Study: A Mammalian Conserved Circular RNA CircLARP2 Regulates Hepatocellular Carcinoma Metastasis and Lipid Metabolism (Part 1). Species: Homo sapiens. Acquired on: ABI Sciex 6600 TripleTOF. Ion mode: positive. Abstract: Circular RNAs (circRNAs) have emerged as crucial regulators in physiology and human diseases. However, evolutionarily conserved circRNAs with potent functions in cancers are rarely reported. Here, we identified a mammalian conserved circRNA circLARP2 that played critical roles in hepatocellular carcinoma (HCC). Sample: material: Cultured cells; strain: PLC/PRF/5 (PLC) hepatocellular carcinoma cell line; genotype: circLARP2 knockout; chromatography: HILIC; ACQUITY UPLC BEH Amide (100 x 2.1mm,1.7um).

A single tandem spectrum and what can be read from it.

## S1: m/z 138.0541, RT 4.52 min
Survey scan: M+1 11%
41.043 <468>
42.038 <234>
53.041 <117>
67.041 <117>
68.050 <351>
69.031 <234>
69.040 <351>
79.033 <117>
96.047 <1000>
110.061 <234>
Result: The ion is C7H8NO2+. Much of the strong signal is not assigned to this ion.
